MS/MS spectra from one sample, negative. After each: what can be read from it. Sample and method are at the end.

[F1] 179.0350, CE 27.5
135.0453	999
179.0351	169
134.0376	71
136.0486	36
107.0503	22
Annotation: [M-H]- of C9H8O4, probably Caffeic acid, O=C(O)C=Cc1ccc(O)c(O)c1. Class: Cinnamic acids and derivatives. (p = 0.87).
Ranked candidates for C9H8O4 [M-H]-: 0.87 Caffeic acid, O=C(O)C=Cc1ccc(O)c(O)c1; 0.13 none of these
Peaks: 135.0453 = C8H7O2- (loss of CO2); 179.0351 = C9H7O4- precursor

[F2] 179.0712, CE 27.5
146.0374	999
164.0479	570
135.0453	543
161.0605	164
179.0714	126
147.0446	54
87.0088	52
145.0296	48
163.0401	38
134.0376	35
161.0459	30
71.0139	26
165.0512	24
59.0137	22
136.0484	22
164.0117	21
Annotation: [M-H]- of C10H12O3, probably Coniferyl alcohol, COc1cc(C=CCO)ccc1O. Class: Phenols. (p = 0.80).
Ranked candidates for C10H12O3 [M-H]-: 0.80 Coniferyl alcohol, COc1cc(C=CCO)ccc1O; 0.05 4-[(E)-3-hydroxyprop-1-enyl]-3-methoxyphenol, COc1cc(O)ccc1C=CCO; 0.04 5-[(E)-3-hydroxyprop-1-enyl]-2-methoxyphenol, COc1ccc(C=CCO)cc1O; 0.11 none of these
Peaks: 87.0088 = C3H3O3- (loss of C7H8); 135.0453 = C8H7O2- (loss of C2H4O); 145.0296 = C9H5O2- (loss of CH6O); 146.0374 = C9H6O2-•; 147.0446 = C9H7O2- (loss of CH4O); 161.0605 = C10H9O2- (loss of H2O); 164.0479 = C9H8O3-•; 179.0714 = C10H11O3- precursor

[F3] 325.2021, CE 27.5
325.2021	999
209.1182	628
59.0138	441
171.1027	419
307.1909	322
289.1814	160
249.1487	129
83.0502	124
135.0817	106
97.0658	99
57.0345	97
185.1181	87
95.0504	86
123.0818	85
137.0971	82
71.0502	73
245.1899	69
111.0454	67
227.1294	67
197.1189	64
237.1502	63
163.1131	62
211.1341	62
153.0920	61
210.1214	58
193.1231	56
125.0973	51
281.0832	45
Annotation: Tentatively the lipid FA 18:3;O3 (C18H30O5, [M-H]-). (p = 0.56).
Peaks: 57.0345 = C3H5O-; 59.0138 = C2H3O2-; 71.0502 = C4H7O-; 83.0502 = C5H7O-; 95.0504 = C6H7O-; 97.0658 = C6H9O-; 111.0454 = C6H7O2-; 123.0818 = C8H11O-; 125.0973 = C8H13O-; 135.0817 = C9H11O-; 137.0971 = C9H13O-; 153.0920 = C9H13O2-; 163.1131 = C11H15O-; 171.1027 = C9H15O3-; 185.1181 = C10H17O3-; 193.1231 = C12H17O2-; 197.1189 = C11H17O3-; 209.1182 = C12H17O3-; 211.1341 = C12H19O3-; 227.1294 = C12H19O4- (loss of C6H10O); 237.1502 = C14H21O3- (loss of C4H8O2); 289.1814 = C18H25O3- (loss of 2 H2O); 325.2021 = C18H29O5- precursor

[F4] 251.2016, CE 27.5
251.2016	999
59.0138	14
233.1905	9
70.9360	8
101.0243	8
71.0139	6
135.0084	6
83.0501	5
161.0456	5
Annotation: Tentatively the lipid FA 16:2 (C16H28O2, [M-H]-).

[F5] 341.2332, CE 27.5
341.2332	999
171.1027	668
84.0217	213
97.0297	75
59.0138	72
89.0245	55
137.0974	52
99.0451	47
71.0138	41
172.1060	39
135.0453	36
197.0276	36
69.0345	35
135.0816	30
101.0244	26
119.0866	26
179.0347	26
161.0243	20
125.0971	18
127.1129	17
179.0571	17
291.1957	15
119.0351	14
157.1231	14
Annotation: Probably FA 18:2;O3 methyl ester, C19H34O5, as [M-H]-. (p = 0.70).
Peaks: 59.0138 = C2H3O2-; 69.0345 = C4H5O-; 71.0138 = C3H3O2-; 89.0245 = C3H5O3-; 97.0297 = C5H5O2-; 99.0451 = C5H7O2-; 135.0453 = C8H7O2-; 135.0816 = C9H11O-; 137.0974 = C9H13O-; 171.1027 = C9H15O3-; 341.2332 = C19H33O5- precursor

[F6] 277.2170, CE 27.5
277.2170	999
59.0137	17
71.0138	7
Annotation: Likely formula C18H30O2 ([M-H]-, ion C18H29O2-). (p = 0.99).
Peaks: 59.0137 = C2H3O2-; 71.0138 = C3H3O2-; 277.2170 = C18H29O2- precursor

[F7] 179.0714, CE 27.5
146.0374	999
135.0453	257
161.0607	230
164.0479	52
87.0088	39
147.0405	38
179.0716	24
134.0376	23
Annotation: [M-H]- of C10H12O3, probably Coniferyl alcohol, COc1cc(C=CCO)ccc1O. Class: Phenols. (p = 0.79).
Ranked candidates for C10H12O3 [M-H]-: 0.79 Coniferyl alcohol, COc1cc(C=CCO)ccc1O; 0.05 4-[(E)-3-hydroxyprop-1-enyl]-3-methoxyphenol, COc1cc(O)ccc1C=CCO; 0.04 5-[(E)-3-hydroxyprop-1-enyl]-2-methoxyphenol, COc1ccc(C=CCO)cc1O; 0.12 none of these
Peaks: 135.0453 = C8H7O2- (loss of C2H4O); 146.0374 = C9H6O2-•; 161.0607 = C10H9O2- (loss of H2O); 179.0716 = C10H11O3- precursor

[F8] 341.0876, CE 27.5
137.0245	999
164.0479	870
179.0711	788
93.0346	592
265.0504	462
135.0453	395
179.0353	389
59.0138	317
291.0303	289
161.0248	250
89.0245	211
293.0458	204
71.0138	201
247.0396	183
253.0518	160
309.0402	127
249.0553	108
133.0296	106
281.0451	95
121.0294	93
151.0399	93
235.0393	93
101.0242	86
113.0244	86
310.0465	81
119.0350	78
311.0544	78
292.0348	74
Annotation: Likely formula C15H18O9 ([M-H]-, ion C15H17O9-). (p = 0.81).
Ranked candidates for C15H18O9 [M-H]-: 0.20 O=C(O)C(=Cc1ccc(O)cc1)OC1OC(CO)C(O)C(O)C1O; 0.05 CC(=O)Oc1ccccc1C(=O)OCC1OC(O)C(O)C(O)C1O; 0.03 CC(=O)Oc1ccccc1C(=O)OC1OC(CO)C(O)C(O)C1O (in silico); 0.72 none of these
Peaks: 59.0138 = C2H3O2-; 71.0138 = C3H3O2-; 89.0245 = C3H5O3-; 93.0346 = C6H5O-; 101.0242 = C4H5O3-; 113.0244 = C5H5O3-; 119.0350 = C4H7O4-; 121.0294 = C7H5O2-; 133.0296 = C8H5O2-; 135.0453 = C8H7O2-; 137.0245 = C7H5O3-; 151.0399 = C8H7O3-; 161.0248 = C9H5O3-; 164.0479 = C9H8O3-•; 179.0353 = C9H7O4-; 179.0711 = C10H11O3-

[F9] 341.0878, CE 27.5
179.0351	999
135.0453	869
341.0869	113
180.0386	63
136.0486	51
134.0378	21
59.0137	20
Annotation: [M-H]- of C15H18O9; probably Caffeic acid 3-glucoside, O=C(O)C=Cc1ccc(O)c(OC2OC(CO)C(O)C(O)C2O)c1 or a near isomer. Class: Organooxygen compounds. (p = 0.87).
Ranked candidates for C15H18O9 [M-H]-: 0.10 Glucocaffeic acid, O=C(O)C=Cc1ccc(OC2OC(CO)C(O)C(O)C2O)c(O)c1; 0.10 Caffeic acid hexoside, O=C(C=Cc1ccc(O)c(O)c1)OC1OC(CO)C(O)C(O)C1O; 0.06 Caffeic acid 3-glucoside, O=C(O)C=Cc1ccc(O)c(OC2OC(CO)C(O)C(O)C2O)c1; 0.74 none of these
Peaks: 135.0453 = C8H7O2-; 179.0351 = C9H7O4-; 341.0869 = C15H17O9- precursor

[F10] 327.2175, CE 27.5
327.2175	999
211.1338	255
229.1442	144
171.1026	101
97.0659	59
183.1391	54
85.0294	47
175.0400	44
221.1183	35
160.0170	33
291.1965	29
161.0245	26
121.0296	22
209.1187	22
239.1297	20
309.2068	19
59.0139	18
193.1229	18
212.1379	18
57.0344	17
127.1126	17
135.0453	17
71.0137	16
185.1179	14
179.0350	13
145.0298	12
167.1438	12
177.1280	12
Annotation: Probably FA 18:2;O3, C18H32O5, as [M-H]-. (p = 0.70).
Peaks: 57.0344 = C3H5O-; 59.0139 = C2H3O2-; 71.0137 = C3H3O2-; 85.0294 = C4H5O2-; 97.0659 = C6H9O-; 121.0296 = C7H5O2-; 127.1126 = C8H15O-; 135.0453 = C8H7O2-; 145.0298 = C9H5O2-; 167.1438 = C11H19O-; 171.1026 = C9H15O3-; 177.1280 = C12H17O-; 183.1391 = C11H19O2-; 185.1179 = C10H17O3-; 193.1229 = C12H17O2-; 209.1187 = C12H17O3-; 211.1338 = C12H19O3-; 229.1442 = C12H21O4- (loss of C6H10O); 239.1297 = C13H19O4- (loss of C5H12O); 291.1965 = C18H27O3- (loss of 2 H2O); 327.2175 = C18H31O5- precursor

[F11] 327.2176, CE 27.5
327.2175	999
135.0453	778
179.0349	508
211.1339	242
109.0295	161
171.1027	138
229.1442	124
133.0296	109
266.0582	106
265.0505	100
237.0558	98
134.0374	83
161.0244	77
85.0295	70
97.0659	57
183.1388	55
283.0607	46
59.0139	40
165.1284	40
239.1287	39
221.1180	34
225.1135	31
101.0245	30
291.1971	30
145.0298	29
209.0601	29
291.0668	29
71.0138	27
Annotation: Tentatively the lipid FA 18:2;O3 (C18H32O5, [M-H]-). (p = 0.69).
Peaks: 59.0139 = C2H3O2-; 85.0295 = C4H5O2-; 97.0659 = C6H9O-; 109.0295 = C6H5O2-; 133.0296 = C8H5O2-; 134.0374 = C8H6O2-•; 135.0453 = C8H7O2-; 165.1284 = C11H17O-; 171.1027 = C9H15O3-; 183.1388 = C11H19O2-; 211.1339 = C12H19O3-; 229.1442 = C12H21O4- (loss of C6H10O); 239.1287 = C13H19O4- (loss of C5H12O); 327.2175 = C18H31O5- precursor

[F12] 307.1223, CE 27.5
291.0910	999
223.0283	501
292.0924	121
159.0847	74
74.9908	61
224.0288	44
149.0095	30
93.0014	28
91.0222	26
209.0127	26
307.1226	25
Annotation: Candidate ion formulas, none certain: C13H23O6S-, score 0.84; C16H20ClN2O2-, score 0.15. If right, neutral C13H24O6S, [M-H]-. Under C13H23O6S-: main product ions: 291.0910 C12H19O6S-, 223.0283 C7H11O6S-, 159.0847 C8H15OS-, 74.9908 C2H3OS-. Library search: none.

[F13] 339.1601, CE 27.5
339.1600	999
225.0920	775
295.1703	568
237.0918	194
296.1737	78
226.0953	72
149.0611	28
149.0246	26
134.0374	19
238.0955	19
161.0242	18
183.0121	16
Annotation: [M-H]- of C21H24O4; probably COc1cc(CCc2ccccc2)c(C(=O)O)c(O)c1CC=C(C)C or a near isomer. (p = 0.71).
Ranked candidates for C21H24O4 [M-H]-: 0.20 COc1cc(CCc2ccccc2)c(C(=O)O)c(O)c1CC=C(C)C; 0.80 none of these
Peaks: 225.0920 = C15H13O2-; 237.0918 = C16H13O2-; 295.1703 = C20H23O2- (loss of CO2); 339.1600 = C21H23O4- precursor

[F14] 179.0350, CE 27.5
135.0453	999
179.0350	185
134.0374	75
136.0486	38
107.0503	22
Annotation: [M-H]- of C9H8O4, probably Caffeic acid, O=C(O)C=Cc1ccc(O)c(O)c1. Class: Cinnamic acids and derivatives. (p = 0.87).
Ranked candidates for C9H8O4 [M-H]-: 0.87 Caffeic acid, O=C(O)C=Cc1ccc(O)c(O)c1; 0.13 none of these
Peaks: 135.0453 = C8H7O2- (loss of CO2); 179.0350 = C9H7O4- precursor

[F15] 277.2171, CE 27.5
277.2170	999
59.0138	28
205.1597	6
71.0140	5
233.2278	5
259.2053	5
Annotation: Likely formula C18H30O2 ([M-H]-, ion C18H29O2-). Class: Fatty Acyls. (p = 1.00).
Peaks: 59.0138 = C2H3O2-; 71.0140 = C3H3O2-; 205.1597 = C14H21O- (loss of C4H8O); 233.2278 = C17H29- (loss of CO2); 277.2170 = C18H29O2- precursor

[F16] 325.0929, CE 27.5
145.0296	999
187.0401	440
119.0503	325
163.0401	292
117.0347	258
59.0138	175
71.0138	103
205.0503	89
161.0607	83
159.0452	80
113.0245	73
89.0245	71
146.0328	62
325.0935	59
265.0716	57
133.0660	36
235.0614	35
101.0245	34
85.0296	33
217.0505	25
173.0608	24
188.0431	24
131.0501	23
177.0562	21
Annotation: Tentatively O=C(C=Cc1ccc(O)cc1)OC1C(O)OC(CO)C(O)C1O or a related isomer (C15H18O8, [M-H]-). Class: Cinnamic acids and derivatives. (p = 0.52).
Ranked candidates for C15H18O8 [M-H]-: 0.21 O=C(C=Cc1ccc(O)cc1)OC1C(O)OC(CO)C(O)C1O; 0.03 O=C(C=Cc1ccc(O)cc1)OC1C(CO)OC(O)C(O)C1O; 0.76 none of these
Peaks: 59.0138 = C2H3O2-; 71.0138 = C3H3O2-; 89.0245 = C3H5O3-; 113.0245 = C5H5O3-; 117.0347 = C8H5O-; 119.0503 = C8H7O-; 145.0296 = C9H5O2-; 159.0452 = C10H7O2-; 161.0607 = C10H9O2-; 163.0401 = C9H7O3-; 187.0401 = C11H7O3-; 205.0503 = C11H9O4-; 265.0716 = C13H13O6- (loss of C2H4O2); 325.0935 = C15H17O8- precursor

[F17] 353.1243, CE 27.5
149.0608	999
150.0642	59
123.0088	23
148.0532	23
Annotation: Tentatively C=CCc1ccc(O)c(OC2OC(COC(C)=O)C(O)C(O)C2O)c1 or a related isomer (C17H22O8, [M-H]-). (p = 0.50).
Peaks: 149.0608 = C9H9O2-

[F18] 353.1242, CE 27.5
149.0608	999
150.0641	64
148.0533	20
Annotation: Tentatively C=CCc1ccc(O)c(OC2OC(COC(C)=O)C(O)C(O)C2O)c1 or a related isomer (C17H22O8, [M-H]-). (p = 0.50).
Peaks: 149.0608 = C9H9O2-

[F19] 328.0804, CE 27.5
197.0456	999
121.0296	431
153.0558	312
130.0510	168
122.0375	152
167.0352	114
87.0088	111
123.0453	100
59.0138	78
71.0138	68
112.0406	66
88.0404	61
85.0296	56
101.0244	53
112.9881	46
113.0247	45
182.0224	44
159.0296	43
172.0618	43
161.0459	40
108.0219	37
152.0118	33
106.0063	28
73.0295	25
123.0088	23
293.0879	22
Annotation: Candidate ion formulas, none certain: C10H19NO9P-, score 0.85. Under C10H19NO9P-: fragments: 197.0456 C9H9O5-, 182.0224 C4H9NO5P-, 172.0618 C7H10NO4-, 167.0352 C8H7O4-, 161.0459 C6H9O5-, 159.0296 C6H7O5-, 153.0558 C8H9O3-, 130.0510 C5H8NO3-, 123.0453 C7H7O2-, 121.0296 C7H5O2-, 113.0247 C5H5O3-, 112.9881 C4HO4-, 112.0406 C5H6NO2-, 101.0244 C4H5O3-, 88.0404 C3H6NO2-, 87.0088 C3H3O3-, 85.0296 C4H5O2-, 71.0138 C3H3O2-, 59.0138 C2H3O2-. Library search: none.

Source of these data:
Species named by the depositors: Perilla frutescens
Instrument: Q Exactive
Project: Reference metabolome of Perilla frutescens, several tissues, redundant spectra removed
